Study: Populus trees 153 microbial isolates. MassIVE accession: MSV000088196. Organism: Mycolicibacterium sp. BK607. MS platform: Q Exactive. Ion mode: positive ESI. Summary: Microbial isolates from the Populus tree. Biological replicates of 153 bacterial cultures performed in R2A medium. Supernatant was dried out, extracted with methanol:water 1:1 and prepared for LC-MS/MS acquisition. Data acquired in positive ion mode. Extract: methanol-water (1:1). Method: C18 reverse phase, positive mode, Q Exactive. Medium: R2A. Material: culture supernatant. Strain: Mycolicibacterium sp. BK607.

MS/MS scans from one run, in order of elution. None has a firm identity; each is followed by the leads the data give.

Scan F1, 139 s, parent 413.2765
{"ions": [[110.0714, 8, "C5H8N3+"], [116.0707, 20, "C5H10NO2+"], [120.0808, 9], [129.1022, 13], [155.1179, 9, "C8H15N2O+"], [166.0864, 100, "C9H12NO2+"], [167.0897, 26], [169.1337, 44, "C9H17N2O+"], [171.1492, 19, "C9H19N2O+"], [197.1285, 55, "C10H17N2O2+"], [198.1317, 5], [199.1441, 57, "C10H19N2O2+"], [215.1393, 18, "C10H19N2O3+"], [217.1548, 15, "C10H21N2O3+"], [229.1547, 4, "C11H21N2O3+"], [230.0848, 9], [247.1112, 23], [248.1151, 7], [249.1234, 10], [250.1269, 5], [253.1912, 5, "C14H25N2O2+"], [296.1970, 11, "C15H26N3O3+"], [298.2124, 4, "C15H28N3O3+"], [313.1217, 17], [314.1251, 7], [348.1921, 9], [349.1951, 8]]}
-> Likely formula C20H36N4O5 ([M+H]+, ion C20H37N4O5+). This scan alone may not settle the call.

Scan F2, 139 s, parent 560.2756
{"ions": [[104.0529, 24, "C4H10NS+"], [110.0714, 6, "C5H8N3+"], [116.0706, 5, "C5H10NO2+"], [120.0808, 4], [129.1023, 28], [132.1020, 5, "C6H14NO2+"], [136.0758, 5, "C8H10NO+"], [143.1180, 6, "C7H15N2O+"], [169.1336, 5, "C9H17N2O+"], [181.0971, 14, "C9H13N2O2+"], [183.1493, 35, "C10H19N2O+"], [197.1284, 8, "C10H17N2O2+"], [201.0870, 23, "C8H13N2O4+"], [201.1056, 33, "C9H17N2OS+"], [201.1232, 6, "C9H17N2O3+"], [211.1442, 33, "C11H19N2O2+"], [215.1393, 19, "C10H19N2O3+"], [219.0978, 14, "C8H15N2O5+"], [228.1707, 5, "C11H22N3O2+"], [229.1008, 29], [243.1341, 34, "C11H19N2O4+"], [245.1136, 7, "C10H17N2O5+"], [294.1814, 6, "C15H24N3O3+"], [324.1743, 13, "C16H26N3O2S+"], [328.2233, 5, "C16H30N3O4+"], [332.1826, 7, "C14H26N3O6+"], [340.1870, 36, "C16H26N3O5+"], [342.1849, 100, "C16H28N3O3S+"], [343.1882, 8], [429.2345, 42, "C19H33N4O7+"], [430.2374, 6], [443.2332, 7, "C20H35N4O5S+"], [471.2278, 28, "C21H35N4O6S+ (C3H7NO2 lost)"], [472.2290, 4], [489.2381, 5, "C21H37N4O7S+ (C3H5NO lost)"], [560.2755, 30, "precursor"]]}
-> Likely formula C24H41N5O8S ([M+H]+, ion C24H42N5O8S+).

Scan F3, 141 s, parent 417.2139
{"ions": [[120.0808, 5], [127.0866, 14, "C6H11N2O+"], [129.1022, 7], [155.0816, 10, "C7H11N2O2+"], [173.0922, 100, "C7H13N2O3+"], [174.0955, 5], [204.1245, 5], [217.1337, 37, "C13H17N2O+"], [245.1287, 13, "C14H17N2O2+"]]}
-> Tentatively O=C(O)CNC(=O)C1CCCN1C(=O)C(Cc1ccccc1)NC(=O)C1CCCN1 or a related isomer (C21H28N4O5, [M+H]+).
Candidates for C21H28N4O5 [M+H]+, with the chance of each: O=C(O)CNC(=O)C1CCCN1C(=O)C(Cc1ccccc1)NC(=O)C1CCCN1: 0.52; not listed: 0.48
